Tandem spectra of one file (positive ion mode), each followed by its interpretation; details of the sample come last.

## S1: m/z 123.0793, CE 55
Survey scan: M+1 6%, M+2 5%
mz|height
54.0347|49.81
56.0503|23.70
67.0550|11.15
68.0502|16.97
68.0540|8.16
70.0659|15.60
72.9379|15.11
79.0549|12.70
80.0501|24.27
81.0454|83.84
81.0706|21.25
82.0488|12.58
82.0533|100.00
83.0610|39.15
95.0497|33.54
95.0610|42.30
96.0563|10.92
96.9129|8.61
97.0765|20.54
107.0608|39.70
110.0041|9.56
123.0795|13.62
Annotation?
Small ions: 107.0608 C6H7N2+, 96.0563 C4H6N3+, 95.0610 C5H7N2+, 95.0497 C6H7O+, 83.0610 C4H7N2+, 81.0706 C6H9+, 81.0454 C4H5N2+, 80.0501 C5H6N+, 79.0549 C6H7+, 70.0659 C4H8N+, 68.0502 C4H6N+, 67.0550 C5H7+. Possible markers: 70.0659 (proline immonium). Formula: undetermined. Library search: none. tR 16.4 min.

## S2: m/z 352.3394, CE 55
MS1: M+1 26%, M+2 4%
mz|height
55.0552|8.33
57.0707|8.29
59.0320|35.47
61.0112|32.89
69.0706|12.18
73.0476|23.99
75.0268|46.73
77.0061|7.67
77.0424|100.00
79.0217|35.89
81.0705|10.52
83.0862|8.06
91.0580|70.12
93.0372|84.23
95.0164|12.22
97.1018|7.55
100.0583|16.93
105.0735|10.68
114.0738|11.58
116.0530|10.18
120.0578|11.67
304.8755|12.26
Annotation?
Small ions: 97.1018 C7H13+, 83.0862 C6H11+, 81.0705 C6H9+, 69.0706 C5H9+. Formula: undetermined. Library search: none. tR 16.4 min.

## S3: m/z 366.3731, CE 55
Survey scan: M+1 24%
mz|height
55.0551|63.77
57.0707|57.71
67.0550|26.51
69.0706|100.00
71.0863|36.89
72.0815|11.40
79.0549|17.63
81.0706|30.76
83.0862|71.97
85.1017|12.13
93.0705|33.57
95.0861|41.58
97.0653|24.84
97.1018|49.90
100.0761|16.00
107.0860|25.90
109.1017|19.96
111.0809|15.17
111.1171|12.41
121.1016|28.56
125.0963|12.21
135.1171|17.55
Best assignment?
Likely formula C24H47NO ([M+H]+, ion C24H48NO+). Class: Fatty Acyls. Confidence 0.92. tR 16.4 min.
Peaks:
m/z 135.1171 C10H15+
m/z 125.0963 C8H13O+
m/z 121.1016 C9H13+
m/z 111.1171 C8H15+
m/z 111.0809 C7H11O+
m/z 109.1017 C8H13+
m/z 107.0860 C8H11+
m/z 100.0761 C5H10NO+
m/z 97.1018 C7H13+
m/z 97.0653 C6H9O+
m/z 95.0861 C7H11+
m/z 93.0705 C7H9+
m/z 85.1017 C6H13+
m/z 83.0862 C6H11+
m/z 81.0706 C6H9+
m/z 79.0549 C6H7+
m/z 72.0815 C4H10N+
m/z 71.0863 C5H11+
m/z 69.0706 C5H9+
m/z 67.0550 C5H7+
m/z 57.0707 C4H9+
m/z 55.0551 C4H7+

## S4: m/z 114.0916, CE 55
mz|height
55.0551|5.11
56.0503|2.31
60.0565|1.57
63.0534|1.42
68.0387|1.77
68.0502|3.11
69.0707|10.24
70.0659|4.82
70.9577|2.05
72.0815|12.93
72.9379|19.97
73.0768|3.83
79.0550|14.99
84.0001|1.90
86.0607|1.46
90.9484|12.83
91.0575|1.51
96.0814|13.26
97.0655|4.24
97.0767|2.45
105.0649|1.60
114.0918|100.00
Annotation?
Likely formula C6H11NO ([M+H]+, ion C6H12NO+). Confidence 0.73. The spectrum may be mixed. tR 16.4 min.
Chance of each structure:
Caprolactam, OC1=NCCCCC1 as [M+H]+ 32%
Aminocaproic acid, NCCCCCC(=O)O as [M+H-H2O]+ 4%
other 64%
Peaks:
m/z 114.0918 C6H12NO+ (precursor)
m/z 97.0655 C6H9O+ (NH3 lost)
m/z 96.0814 C6H10N+ (H2O lost)
m/z 86.0607 C4H8NO+ (C2H4 lost)
m/z 79.0550 C6H7+ (H2O + NH3 lost)
m/z 72.0815 C4H10N+ (C2H2O lost)
m/z 70.0659 C4H8N+ (C2H4O lost)
m/z 69.0707 C5H9+ (CH3NO lost)
m/z 68.0502 C4H6N+ (C2H6O lost)
m/z 56.0503 C3H6N+ (C3H6O lost)
m/z 55.0551 C4H7+ (C2H5NO lost)

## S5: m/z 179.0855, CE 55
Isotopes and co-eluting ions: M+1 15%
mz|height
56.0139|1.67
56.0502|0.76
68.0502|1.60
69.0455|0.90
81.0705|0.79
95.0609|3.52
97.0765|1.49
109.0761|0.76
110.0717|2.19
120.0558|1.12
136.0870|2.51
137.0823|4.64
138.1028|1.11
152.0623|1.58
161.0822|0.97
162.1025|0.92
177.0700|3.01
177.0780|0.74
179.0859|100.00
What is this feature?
Ion formula C14H11+; adduct and structure open. This scan alone may not settle the call. tR 16.4 min.

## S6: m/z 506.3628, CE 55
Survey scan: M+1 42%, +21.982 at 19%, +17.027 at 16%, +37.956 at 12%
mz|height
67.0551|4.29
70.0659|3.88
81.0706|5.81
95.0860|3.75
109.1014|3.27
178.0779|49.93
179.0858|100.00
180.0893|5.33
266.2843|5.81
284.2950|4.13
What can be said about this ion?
Best ion formula, uncertain: C33H48NO3+. Confidence 0.72. tR 16.4 min.
Peaks:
m/z 284.2950 C18H38NO+
m/z 179.0858 C14H11+
m/z 178.0779 C14H10+•
m/z 81.0706 C6H9+
m/z 67.0551 C5H7+

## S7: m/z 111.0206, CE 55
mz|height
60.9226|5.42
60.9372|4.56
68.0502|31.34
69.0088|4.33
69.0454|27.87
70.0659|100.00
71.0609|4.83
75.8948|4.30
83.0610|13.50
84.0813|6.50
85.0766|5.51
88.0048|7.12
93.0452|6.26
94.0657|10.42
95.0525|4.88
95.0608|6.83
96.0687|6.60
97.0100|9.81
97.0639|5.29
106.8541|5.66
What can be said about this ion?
Formula: undetermined. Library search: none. The spectrum may be mixed. tR 16.4 min.

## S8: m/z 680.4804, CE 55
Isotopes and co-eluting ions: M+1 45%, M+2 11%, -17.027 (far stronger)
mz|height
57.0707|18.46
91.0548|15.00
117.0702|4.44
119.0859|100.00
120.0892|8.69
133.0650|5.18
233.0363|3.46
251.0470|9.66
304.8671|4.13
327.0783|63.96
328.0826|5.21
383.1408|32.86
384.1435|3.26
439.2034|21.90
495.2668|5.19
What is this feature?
Likely formula C42H63O4P ([M+NH4]+, ion C42H67NO4P+). Class: Organic phosphoric acids and derivatives. Confidence 0.80. tR 16.4 min.
Chance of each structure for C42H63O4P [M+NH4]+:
Tris(2,4-di-tert-butylphenyl)phosphate, CC(C)(C)c1ccc(OP(=O)(Oc2ccc(C(C)(C)C)cc2C(C)(C)C)Oc2ccc(C(C)(C)C)cc2C(C)(C)C)c(C(C)(C)C)c1 24%
tris[2-(2,4,4-trimethylpentan-2-yl)phenyl] phosphate, CC(C)(C)CC(C)(C)c1ccccc1OP(=O)(Oc1ccccc1C(C)(C)CC(C)(C)C)Oc1ccccc1C(C)(C)CC(C)(C)C 4%
tris[4-(2,4,4-trimethylpentan-2-yl)phenyl] phosphate, CC(C)(C)CC(C)(C)c1ccc(OP(=O)(Oc2ccc(C(C)(C)CC(C)(C)C)cc2)Oc2ccc(C(C)(C)CC(C)(C)C)cc2)cc1 3%
other 69%
Peaks:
m/z 495.2668 C30H40O4P+ (C12H27N lost)
m/z 251.0470 C12H12O4P+
m/z 133.0650 C9H9O+
m/z 119.0859 C9H11+
m/z 117.0702 C9H9+
m/z 91.0548 C7H7+
m/z 57.0707 C4H9+

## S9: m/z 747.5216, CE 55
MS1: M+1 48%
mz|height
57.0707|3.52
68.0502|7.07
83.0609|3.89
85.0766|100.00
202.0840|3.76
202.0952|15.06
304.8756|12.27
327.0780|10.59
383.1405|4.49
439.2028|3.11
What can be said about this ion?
Small ions: 85.0766 C4H9N2+, 68.0502 C4H6N+. Candidate ion formulas, none certain: C35H75N2O14+ (60% of fragment height). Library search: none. tR 16.5 min.

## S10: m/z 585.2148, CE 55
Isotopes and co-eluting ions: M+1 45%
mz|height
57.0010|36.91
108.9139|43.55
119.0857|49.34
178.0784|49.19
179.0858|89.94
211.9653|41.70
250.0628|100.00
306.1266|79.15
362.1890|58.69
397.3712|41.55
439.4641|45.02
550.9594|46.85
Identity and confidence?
Likely formula C35H34N2O4 ([M+K]+, ion C35H34KN2O4+). This ion alone may not settle the call. Confidence 0.78. tR 16.5 min.
Peaks:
m/z 306.1266 C18H21KNO+
m/z 250.0628 C16H10O3+•
m/z 179.0858 C14H11+
m/z 178.0784 C14H10+•
m/z 119.0857 C9H11+

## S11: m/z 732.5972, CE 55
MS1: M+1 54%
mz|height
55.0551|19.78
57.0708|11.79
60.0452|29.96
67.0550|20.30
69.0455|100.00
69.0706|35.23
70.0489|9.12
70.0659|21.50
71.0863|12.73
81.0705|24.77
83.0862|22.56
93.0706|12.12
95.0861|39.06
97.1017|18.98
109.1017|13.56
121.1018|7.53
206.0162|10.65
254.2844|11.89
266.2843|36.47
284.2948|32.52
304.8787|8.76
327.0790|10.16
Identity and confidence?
Small ions: 121.1018 C9H13+, 109.1017 C8H13+, 97.1017 C7H13+, 95.0861 C7H11+, 93.0706 C7H9+, 83.0862 C6H11+, 81.0705 C6H9+, 71.0863 C5H11+, 70.0659 C4H8N+, 69.0706 C5H9+, 69.0455 C3H5N2+, 67.0550 C5H7+. Possible markers: 70.0659 (proline immonium). Formula: undetermined. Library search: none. tR 16.5 min.

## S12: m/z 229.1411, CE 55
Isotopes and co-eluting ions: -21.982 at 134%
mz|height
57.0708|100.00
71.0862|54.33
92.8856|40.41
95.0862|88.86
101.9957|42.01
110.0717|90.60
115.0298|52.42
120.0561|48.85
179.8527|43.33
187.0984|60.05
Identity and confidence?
Best ion formula, uncertain: C10H22NaO4+. The call may need more than this one scan. tR 16.5 min.

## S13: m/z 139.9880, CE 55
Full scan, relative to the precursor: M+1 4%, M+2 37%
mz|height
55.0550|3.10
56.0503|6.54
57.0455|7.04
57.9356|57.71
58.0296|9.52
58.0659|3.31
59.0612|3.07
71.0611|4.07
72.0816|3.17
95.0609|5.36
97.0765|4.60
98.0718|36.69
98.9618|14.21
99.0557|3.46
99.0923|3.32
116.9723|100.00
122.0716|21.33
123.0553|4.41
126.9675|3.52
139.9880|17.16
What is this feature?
Reads as inorganic or metal-containing ion. This scan alone may not settle the call. Confidence 0.78. tR 16.5 min.

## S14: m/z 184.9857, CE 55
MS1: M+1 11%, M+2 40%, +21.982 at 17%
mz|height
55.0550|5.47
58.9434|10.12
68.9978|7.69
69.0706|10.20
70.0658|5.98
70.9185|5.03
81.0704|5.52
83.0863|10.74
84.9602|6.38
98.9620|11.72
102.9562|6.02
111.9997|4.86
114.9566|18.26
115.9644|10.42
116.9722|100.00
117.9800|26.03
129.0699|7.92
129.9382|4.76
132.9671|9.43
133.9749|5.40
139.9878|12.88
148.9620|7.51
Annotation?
Reads as inorganic or metal-containing ion. Confidence 0.65. tR 16.5 min.

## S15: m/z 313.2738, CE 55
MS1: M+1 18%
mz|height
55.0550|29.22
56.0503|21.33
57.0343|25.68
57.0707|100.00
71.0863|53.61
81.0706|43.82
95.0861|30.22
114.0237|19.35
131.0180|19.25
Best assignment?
A weak lead: MG 16:0, C19H38O4, [M+H-H2O]+. Confidence 0.58. tR 16.5 min.
Peaks:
m/z 95.0861 C7H11+
m/z 81.0706 C6H9+
m/z 71.0863 C5H11+
m/z 57.0707 C4H9+
m/z 57.0343 C3H5O+
m/z 55.0550 C4H7+

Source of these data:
Species: Bacteroides thetaiotaomicron
Mass spectrometer: Thermo Q-Exactive HF
Preparation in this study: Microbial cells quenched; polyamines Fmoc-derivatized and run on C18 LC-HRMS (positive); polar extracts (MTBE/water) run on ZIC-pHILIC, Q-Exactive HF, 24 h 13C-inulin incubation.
Strain: ATCC 29148
Material: microbial cells
Method: Fmoc-derivatization-LC-HRMS
Treatment: 13C-labelled inulin tracer
Time: 24 h
Title: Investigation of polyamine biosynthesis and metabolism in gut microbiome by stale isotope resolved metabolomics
